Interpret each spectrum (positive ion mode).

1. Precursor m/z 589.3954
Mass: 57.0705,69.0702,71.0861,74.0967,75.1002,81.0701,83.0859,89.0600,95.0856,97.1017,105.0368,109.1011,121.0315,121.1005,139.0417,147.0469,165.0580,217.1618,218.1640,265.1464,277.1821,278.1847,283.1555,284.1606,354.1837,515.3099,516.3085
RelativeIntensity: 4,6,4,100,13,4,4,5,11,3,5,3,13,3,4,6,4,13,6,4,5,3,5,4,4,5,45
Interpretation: Low-mass fragments fit 95.0856 C7H11+, 74.0967 C4H12N+, 69.0702 C5H9+. RT = 17.8 min

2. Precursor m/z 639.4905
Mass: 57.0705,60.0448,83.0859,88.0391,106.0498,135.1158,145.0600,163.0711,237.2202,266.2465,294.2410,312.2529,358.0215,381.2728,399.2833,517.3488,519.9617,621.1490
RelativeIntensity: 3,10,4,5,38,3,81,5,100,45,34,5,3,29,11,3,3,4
annotation: -,C2H6NO+,C6H11+,C3H6NO2+,C3H8NO3+,-,C5H9N2O3+,C5H11N2O4+,C16H29O+,C17H32NO+,C18H32NO2+,C18H34NO3+,-,C21H37N2O4+,C21H39N2O5+,-,-,-
Interpretation: Likely formula C36H66N2O7 ([M+H]+, ion C36H67N2O7+). Class: Carboxylic acids and derivatives. Confidence 0.99. RT = 17.8 min.
Chance of each structure for C36H66N2O7 [M+H]+: CC(C)CCCCCCCC=CCCC(=O)OC(CCCCCCCCCCC(C)C)CC(=O)NCC(=O)NC(CO)C(=O)O, p=0.30; CCCCCC=CCCCCCCCC(=O)OC(CCCCCCCC)CCCCCCC(=O)NCC(=O)NC(CO)C(=O)O, p=0.11; not listed, p=0.59

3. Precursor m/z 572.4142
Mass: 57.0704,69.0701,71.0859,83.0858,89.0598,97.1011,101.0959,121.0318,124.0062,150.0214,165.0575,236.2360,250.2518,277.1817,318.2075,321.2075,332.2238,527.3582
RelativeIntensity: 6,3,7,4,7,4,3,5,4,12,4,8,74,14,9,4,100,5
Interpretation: Low-mass fragments fit 89.0598 C4H9O2+, 71.0859 C5H11+, 57.0704 C4H9+. RT = 19.4 min

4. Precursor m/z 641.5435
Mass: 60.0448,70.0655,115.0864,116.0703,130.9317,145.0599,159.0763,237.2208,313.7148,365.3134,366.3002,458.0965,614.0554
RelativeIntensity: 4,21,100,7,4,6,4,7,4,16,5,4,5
annotation: C2H6NO+,C4H8N+,C5H11N2O+,C5H10NO2+,-,C5H9N2O3+,C6H11N2O3+,C16H29O+,-,-,C22H40NO3+,-,-
Interpretation: Likely formula C37H72N2O6 ([M+H]+, ion C37H73N2O6+). Class: Carboxylic acids and derivatives. Confidence 0.89. RT = 19.0 min.
Chance of each structure for C37H72N2O6 [M+H]+: CC(C)CCCCCCCCCCCC(CC(=O)NC(CCCN)C(=O)O)OC(=O)CC(O)CCCCCCCCCC(C)C (in silico), p=0.12; CC(C)CCCCCCCCCCCC(O)CC(=O)NC(CCCN)C(=O)OC(CCCCCCCCCC(C)C)CC(=O)O (in silico), p=0.04; not listed, p=0.84

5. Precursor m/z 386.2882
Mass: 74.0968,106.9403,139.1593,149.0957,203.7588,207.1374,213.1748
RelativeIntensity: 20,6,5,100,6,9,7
annotation: C4H12N+,-,-,C10H13O+,-,C13H19O2+,-
Interpretation: Ion formula probably C21H40NO5+. Confidence 0.54. RT = 18.0 min

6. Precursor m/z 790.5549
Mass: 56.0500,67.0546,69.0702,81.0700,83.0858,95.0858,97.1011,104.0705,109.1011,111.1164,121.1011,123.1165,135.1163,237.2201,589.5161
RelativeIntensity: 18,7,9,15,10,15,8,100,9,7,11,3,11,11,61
annotation: C3H6N+,C5H7+,C5H9+,C6H9+,C6H11+,C7H11+,C7H13+,C4H10NO2+,C8H13+,C8H15+,C9H13+,-,C10H15+,C16H29O+,C38H69O4+
Interpretation: Probably PS 36:1, C42H80NO10P, as [M+H]+. Confidence 0.85. RT = 19.5 min

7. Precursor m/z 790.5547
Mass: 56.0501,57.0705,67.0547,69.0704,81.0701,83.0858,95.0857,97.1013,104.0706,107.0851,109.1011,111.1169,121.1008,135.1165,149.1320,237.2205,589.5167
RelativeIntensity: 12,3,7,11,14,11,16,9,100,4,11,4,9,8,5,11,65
annotation: C3H6N+,-,C5H7+,C5H9+,C6H9+,C6H11+,C7H11+,C7H13+,C4H10NO2+,C8H11+,C8H13+,C8H15+,C9H13+,C10H15+,C11H17+,C16H29O+,C38H69O4+
Interpretation: Probably PS 36:1, C42H80NO10P, as [M+H]+. Confidence 0.85. RT = 18.1 min

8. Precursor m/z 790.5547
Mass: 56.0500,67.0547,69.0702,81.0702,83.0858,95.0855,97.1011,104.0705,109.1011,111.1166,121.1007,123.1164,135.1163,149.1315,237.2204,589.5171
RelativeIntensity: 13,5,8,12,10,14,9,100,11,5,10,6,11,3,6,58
annotation: C3H6N+,C5H7+,C5H9+,C6H9+,C6H11+,C7H11+,C7H13+,C4H10NO2+,C8H13+,C8H15+,C9H13+,C9H15+,C10H15+,-,C16H29O+,C38H69O4+
Interpretation: Probably PS 36:1, C42H80NO10P, as [M+H]+. Confidence 0.85. RT = 18.8 min

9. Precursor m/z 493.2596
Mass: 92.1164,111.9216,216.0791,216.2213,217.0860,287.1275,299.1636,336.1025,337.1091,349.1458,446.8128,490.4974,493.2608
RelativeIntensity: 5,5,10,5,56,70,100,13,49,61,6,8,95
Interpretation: Formula candidates: C27H41O6S+ 0.23. RT = 17.8 min

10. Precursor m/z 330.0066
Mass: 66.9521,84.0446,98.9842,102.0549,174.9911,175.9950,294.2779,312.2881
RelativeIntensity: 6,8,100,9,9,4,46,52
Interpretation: Low-mass fragments fit 102.0549 C4H8NO2+, 84.0446 C4H6NO+. RT = 17.9 min

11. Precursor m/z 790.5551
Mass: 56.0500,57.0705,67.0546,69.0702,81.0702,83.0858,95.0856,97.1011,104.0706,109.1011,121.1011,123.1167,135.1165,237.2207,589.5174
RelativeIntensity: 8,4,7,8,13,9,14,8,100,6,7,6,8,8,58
annotation: C3H6N+,-,C5H7+,C5H9+,C6H9+,C6H11+,C7H11+,C7H13+,C4H10NO2+,C8H13+,C9H13+,C9H15+,C10H15+,C16H29O+,C38H69O4+
Interpretation: Probably PS 36:1, C42H80NO10P, as [M+H]+. Confidence 0.85. RT = 17.8 min

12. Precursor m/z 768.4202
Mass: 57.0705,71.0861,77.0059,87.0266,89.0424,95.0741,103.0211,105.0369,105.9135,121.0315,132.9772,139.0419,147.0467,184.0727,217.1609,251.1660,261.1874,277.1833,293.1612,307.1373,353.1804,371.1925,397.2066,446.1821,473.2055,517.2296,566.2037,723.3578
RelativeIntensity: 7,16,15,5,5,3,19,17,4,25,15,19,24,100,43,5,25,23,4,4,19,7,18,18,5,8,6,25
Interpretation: Low-mass fragments fit 71.0861 C5H11+, 57.0705 C4H9+. RT = 18.0 min

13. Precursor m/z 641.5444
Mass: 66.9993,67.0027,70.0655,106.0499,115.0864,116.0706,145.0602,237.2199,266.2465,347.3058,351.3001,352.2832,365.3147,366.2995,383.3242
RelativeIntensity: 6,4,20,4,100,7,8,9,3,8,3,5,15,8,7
annotation: -,-,C4H8N+,-,C5H11N2O+,C5H10NO2+,C5H9N2O3+,C16H29O+,-,C22H39N2O+,-,C21H38NO3+,C22H41N2O2+,C22H40NO3+,C22H43N2O3+
Interpretation: Likely formula C37H72N2O6 ([M+H]+, ion C37H73N2O6+). Confidence 0.89. RT = 18.5 min.
Chance of each structure for C37H72N2O6 [M+H]+: CC(C)CCCCCCCCCCCC(CC(=O)NC(CCCN)C(=O)O)OC(=O)CC(O)CCCCCCCCCC(C)C (in silico), p=0.12; CC(C)CCCCCCCCCCCC(O)CC(=O)NC(CCCN)C(=O)OC(CCCCCCCCCC(C)C)CC(=O)O (in silico), p=0.04; not listed, p=0.84

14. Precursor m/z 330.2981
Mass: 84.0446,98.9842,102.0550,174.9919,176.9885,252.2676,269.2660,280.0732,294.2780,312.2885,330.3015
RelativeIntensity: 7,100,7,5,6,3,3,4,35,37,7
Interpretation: Composition C19H40NO3+; not identified further. Some main peaks are unassigned, so the spectrum may be mixed. RT = 17.9 min

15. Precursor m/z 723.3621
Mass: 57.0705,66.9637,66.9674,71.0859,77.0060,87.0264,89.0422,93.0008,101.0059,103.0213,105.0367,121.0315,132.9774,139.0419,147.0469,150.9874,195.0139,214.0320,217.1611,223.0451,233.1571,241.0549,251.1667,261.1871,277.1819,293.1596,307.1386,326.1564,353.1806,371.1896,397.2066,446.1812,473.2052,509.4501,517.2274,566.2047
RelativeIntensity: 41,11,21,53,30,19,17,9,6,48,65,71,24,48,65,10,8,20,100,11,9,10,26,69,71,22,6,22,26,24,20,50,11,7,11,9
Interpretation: Low-mass fragments fit 71.0859 C5H11+, 57.0705 C4H9+. RT = 18.0 min

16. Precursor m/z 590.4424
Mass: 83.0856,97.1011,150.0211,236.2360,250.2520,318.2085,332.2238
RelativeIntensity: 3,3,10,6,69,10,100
annotation: -,-,C4H8NO3S+,C16H30N+,C17H32N+,C16H32NO3S+,C17H34NO3S+
Interpretation: [M+H]+ of C32H63NO6S; a weak lead is CC(C)CCCCCCCCCC=CC(O)C(CS(=O)(=O)O)NC(=O)C(O)CCCCCCCCCCC(C)C or something close to it. Confidence 0.52. RT = 18.8 min.
Chance of each structure: CC(C)CCCCCCCCCC=CC(O)C(CS(=O)(=O)O)NC(=O)C(O)CCCCCCCCCCC(C)C as [M+H]+, p=0.34; CCCCCCCCCCCCC=CC(O)C(CS(=O)(=O)O)NC(=O)C(O)CCCCCCCCCCCCC as [M+H]+, p=0.10; RIF-1, CC(C)CCCCCCCCCCC(O)C(=O)NC(CS(=O)(=O)O)C(O)CC(O)CCCCCCCCCC(C)C as [M+H-H2O]+, p=0.03; not listed, p=0.53

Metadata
Organism: Olleya algicola
MS platform: Q Exactive Plus
Preparation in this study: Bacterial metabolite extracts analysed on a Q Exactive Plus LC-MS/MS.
Material: bacterial metabolite extract
Setting: Wadden Sea isolate
Project: microbeMASST submission MPI Bremen
MassIVE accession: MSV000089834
